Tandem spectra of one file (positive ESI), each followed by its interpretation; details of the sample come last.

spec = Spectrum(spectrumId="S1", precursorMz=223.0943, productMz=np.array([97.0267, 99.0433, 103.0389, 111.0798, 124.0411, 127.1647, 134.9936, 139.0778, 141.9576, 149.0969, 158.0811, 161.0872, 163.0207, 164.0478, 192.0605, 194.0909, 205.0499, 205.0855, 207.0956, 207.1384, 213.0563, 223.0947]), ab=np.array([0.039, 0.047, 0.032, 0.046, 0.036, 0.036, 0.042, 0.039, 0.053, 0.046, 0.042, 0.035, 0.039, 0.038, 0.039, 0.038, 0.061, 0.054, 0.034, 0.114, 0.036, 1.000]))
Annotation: Ion formula probably C10H16NaO4+. Another ion of the same compound would help confirm this. tR 2.0 min.

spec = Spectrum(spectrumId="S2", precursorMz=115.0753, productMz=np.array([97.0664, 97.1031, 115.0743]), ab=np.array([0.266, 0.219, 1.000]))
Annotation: Composition C6H11O2+; not identified further. A better scan would help confirm this. tR 2.0 min.

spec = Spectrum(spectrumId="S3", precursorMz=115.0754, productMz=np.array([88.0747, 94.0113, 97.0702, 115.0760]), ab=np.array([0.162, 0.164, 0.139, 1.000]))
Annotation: Ion formula probably C6H11O2+. tR 2.0 min.

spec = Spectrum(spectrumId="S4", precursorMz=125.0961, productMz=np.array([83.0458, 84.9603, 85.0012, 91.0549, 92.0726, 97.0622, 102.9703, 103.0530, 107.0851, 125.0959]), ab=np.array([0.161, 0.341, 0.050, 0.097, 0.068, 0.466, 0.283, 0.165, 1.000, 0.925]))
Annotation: C8H13O+; most likely C8H12O as [M+H]+. No structure assigned. tR 2.2 min.

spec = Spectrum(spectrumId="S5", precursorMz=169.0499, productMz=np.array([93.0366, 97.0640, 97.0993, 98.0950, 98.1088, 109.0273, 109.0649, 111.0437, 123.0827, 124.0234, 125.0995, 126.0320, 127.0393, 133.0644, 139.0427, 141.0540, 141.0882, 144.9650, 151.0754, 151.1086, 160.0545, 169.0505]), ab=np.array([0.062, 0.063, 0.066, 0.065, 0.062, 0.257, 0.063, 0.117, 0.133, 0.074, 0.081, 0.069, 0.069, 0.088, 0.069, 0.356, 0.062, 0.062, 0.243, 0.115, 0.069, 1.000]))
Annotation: Composition C8H9O4+; not identified further. tR 2.1 min.

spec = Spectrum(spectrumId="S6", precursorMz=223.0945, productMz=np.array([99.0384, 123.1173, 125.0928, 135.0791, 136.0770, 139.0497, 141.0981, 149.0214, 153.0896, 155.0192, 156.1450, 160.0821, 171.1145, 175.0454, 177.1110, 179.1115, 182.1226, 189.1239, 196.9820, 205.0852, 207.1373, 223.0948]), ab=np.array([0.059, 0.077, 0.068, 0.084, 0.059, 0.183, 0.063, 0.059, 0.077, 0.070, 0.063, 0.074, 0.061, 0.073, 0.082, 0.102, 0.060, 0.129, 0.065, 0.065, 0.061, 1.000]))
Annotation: Ion formula probably C10H16NaO4+. Another ion of the same compound would help confirm this. tR 2.0 min.

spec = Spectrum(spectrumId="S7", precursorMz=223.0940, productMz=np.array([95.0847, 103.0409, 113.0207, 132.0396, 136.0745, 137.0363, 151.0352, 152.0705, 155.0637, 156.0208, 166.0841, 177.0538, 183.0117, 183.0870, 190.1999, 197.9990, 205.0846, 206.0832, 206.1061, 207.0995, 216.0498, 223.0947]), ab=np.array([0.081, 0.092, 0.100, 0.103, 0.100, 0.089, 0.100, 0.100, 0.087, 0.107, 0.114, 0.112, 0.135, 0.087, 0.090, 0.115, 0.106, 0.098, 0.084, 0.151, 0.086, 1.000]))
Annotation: Ion formula probably C10H16NaO4+. Another ion of the same compound would help confirm this. tR 1.9 min.

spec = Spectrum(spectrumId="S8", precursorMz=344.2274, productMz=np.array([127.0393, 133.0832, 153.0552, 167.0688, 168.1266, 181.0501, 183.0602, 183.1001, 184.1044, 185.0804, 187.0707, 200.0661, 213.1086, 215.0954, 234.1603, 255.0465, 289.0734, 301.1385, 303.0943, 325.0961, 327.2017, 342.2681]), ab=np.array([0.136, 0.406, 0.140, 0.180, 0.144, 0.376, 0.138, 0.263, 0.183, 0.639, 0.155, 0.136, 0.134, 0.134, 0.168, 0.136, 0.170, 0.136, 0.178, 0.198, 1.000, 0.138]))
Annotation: Ion formula probably C14H34NO8+. Another ion of the same compound would help confirm this. Some main peaks are unassigned, so the spectrum may be mixed. tR 2.1 min.

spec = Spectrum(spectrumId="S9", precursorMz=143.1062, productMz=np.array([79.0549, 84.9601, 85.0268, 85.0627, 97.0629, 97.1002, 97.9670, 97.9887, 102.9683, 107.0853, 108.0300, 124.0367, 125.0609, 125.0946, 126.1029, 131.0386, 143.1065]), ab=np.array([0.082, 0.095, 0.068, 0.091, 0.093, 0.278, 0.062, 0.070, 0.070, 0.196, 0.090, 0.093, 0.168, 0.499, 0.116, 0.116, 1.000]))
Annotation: C8H15O2+; most likely C8H14O2 as [M+H]+. No structure assigned. tR 2.0 min.

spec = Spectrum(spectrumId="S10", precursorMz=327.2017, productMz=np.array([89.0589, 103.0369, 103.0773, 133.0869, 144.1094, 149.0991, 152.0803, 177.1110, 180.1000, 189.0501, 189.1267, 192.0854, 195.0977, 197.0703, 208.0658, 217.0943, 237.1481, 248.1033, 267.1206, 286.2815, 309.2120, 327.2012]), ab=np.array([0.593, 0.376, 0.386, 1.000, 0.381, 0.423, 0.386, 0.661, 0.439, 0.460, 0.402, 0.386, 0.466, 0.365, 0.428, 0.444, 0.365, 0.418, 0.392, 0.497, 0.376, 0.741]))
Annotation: Tentatively heptaethylene glycol, OCCOCCOCCOCCOCCOCCOCCO (C14H30O8, [M+H]+). Some main peaks are unassigned, so the spectrum may be mixed. tR 2.1 min.

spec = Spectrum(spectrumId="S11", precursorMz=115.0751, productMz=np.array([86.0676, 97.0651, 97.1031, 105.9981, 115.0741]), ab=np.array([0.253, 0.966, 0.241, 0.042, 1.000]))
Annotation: C6H11O2+; most likely C6H10O2 as [M+H]+. No structure assigned. Estimated probability 0.75. tR 2.0 min.
Candidates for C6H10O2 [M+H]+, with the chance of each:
- Gamma-Caprolactone, CCC1CCC(=O)O1, p=0.26
- something else, p=0.74
Peak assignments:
- 97.0651: C6H9O+ (H2O lost)
- 115.0741: C6H11O2+ precursor

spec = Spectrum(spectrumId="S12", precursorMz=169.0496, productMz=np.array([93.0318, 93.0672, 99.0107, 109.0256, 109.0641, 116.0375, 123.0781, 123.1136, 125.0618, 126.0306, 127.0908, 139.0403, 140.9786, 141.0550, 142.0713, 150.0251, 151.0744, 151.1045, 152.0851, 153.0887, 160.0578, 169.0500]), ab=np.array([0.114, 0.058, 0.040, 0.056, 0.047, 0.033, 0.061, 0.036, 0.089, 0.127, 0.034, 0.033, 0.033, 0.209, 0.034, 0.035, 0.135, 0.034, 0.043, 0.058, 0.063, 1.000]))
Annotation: Composition C8H9O4+; not identified further. tR 2.2 min.

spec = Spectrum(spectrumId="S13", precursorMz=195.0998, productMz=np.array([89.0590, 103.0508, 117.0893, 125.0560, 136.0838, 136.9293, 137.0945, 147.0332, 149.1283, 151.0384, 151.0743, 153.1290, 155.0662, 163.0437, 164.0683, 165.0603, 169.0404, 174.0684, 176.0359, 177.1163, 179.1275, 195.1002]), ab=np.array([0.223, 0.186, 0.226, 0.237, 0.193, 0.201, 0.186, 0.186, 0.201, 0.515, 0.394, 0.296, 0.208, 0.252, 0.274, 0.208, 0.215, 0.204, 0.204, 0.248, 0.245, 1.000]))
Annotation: Composition C11H15O3+; not identified further. May be an in-source fragment. Some main peaks are unassigned, so the spectrum may be mixed. tR 2.1 min.

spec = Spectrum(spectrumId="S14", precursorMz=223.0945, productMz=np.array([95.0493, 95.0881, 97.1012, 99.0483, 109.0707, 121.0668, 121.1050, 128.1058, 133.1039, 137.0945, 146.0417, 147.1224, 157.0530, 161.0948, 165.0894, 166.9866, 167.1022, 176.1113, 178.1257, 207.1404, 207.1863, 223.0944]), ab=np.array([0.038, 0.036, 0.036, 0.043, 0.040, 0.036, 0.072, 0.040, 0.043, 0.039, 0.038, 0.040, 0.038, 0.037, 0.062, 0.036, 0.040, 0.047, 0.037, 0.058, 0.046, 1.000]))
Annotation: Ion formula probably C10H16NaO4+. Another ion of the same compound would help confirm this. tR 2.0 min.

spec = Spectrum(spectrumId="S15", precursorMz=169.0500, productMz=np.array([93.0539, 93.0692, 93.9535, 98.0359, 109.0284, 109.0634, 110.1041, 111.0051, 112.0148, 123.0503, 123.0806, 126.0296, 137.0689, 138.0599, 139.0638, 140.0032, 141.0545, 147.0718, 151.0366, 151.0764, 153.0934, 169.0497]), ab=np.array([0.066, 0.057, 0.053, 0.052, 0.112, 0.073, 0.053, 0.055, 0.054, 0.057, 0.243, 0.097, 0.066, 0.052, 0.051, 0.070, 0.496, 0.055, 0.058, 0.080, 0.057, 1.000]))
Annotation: Ion formula probably C8H9O4+. tR 2.2 min.

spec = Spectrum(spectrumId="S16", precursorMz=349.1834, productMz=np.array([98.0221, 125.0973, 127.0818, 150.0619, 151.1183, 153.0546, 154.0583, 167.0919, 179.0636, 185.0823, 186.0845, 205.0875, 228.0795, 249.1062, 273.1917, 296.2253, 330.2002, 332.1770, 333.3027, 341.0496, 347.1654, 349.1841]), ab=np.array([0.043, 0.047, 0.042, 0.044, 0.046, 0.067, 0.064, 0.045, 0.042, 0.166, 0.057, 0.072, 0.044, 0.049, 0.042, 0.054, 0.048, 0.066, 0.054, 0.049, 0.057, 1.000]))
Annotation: Ion formula probably C14H30NaO8+. Another ion of the same compound would help confirm this. tR 2.1 min.

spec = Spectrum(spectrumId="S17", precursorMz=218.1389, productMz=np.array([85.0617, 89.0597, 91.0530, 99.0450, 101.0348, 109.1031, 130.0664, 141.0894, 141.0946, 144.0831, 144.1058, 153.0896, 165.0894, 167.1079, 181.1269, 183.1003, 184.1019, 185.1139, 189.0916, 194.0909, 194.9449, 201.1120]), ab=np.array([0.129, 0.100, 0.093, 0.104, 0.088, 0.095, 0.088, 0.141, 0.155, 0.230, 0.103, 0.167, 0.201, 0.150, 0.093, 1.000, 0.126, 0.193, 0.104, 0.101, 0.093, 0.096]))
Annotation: Ion formula probably C10H20NO4+. tR 2.1 min.

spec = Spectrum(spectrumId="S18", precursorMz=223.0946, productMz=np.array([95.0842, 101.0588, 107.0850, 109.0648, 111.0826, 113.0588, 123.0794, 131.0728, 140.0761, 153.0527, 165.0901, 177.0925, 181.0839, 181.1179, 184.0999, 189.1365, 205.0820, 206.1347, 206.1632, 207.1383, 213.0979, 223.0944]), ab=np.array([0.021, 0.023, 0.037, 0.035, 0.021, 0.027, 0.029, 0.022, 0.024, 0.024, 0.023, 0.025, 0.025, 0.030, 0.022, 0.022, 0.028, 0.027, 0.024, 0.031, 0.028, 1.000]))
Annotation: Composition C10H16NaO4+; not identified further. Another ion of the same compound would help confirm this. tR 2.1 min.

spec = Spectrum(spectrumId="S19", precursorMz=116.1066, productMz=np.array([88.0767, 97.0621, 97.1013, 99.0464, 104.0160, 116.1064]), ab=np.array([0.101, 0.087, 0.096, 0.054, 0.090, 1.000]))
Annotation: Ion formula probably C6H14NO+. tR 2.3 min.

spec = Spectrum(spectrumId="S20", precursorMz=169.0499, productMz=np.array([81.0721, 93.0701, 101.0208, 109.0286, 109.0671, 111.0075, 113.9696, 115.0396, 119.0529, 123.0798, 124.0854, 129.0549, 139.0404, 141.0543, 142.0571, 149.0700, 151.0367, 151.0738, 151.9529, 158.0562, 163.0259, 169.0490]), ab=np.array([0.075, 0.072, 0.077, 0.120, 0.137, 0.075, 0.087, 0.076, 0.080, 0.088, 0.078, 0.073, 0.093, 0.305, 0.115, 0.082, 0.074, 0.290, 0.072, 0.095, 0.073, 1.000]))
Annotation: Ion formula probably C8H9O4+. tR 2.1 min.

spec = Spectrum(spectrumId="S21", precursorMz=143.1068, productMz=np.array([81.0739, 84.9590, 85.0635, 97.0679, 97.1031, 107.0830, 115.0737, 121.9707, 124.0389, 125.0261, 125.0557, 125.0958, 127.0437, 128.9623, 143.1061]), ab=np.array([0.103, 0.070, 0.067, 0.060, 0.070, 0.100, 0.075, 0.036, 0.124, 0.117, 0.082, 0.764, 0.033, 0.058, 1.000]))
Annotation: C8H15O2+; most likely C8H14O2 as [M+H]+. No structure assigned. Estimated probability 0.87. tR 2.0 min.
Candidates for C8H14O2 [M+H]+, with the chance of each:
- CCCC1CCCC(=O)O1, p=0.11
- 6,7-dimethyloxepan-2-one, CC1CCCC(=O)OC1C, p=0.08
- 3-Butyldihydrofuran-2(3H)-one, CCCCC1CCOC1=O, p=0.06
- something else, p=0.75
Peak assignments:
- 85.0635: C5H9O+ (C3H6O lost)
- 125.0958: C8H13O+ (H2O lost)
- 143.1061: C8H15O2+ precursor

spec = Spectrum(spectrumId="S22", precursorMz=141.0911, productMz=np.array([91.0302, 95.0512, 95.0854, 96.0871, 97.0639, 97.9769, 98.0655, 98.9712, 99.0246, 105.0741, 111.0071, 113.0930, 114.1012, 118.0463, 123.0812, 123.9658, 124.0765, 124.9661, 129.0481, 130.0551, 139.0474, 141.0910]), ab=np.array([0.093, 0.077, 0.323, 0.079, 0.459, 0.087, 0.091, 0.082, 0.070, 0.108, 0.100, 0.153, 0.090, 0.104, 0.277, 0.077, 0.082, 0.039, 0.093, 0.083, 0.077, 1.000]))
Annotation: Composition C8H13O2+; not identified further. tR 1.9 min.

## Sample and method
Source given for the study: environmental samples
Mass spectrometer: maXis
Run details: setting: houses along an urbanization gradient, Amazon; material: house surface swab
Title: Amazon urbanization - housing analysis
Repository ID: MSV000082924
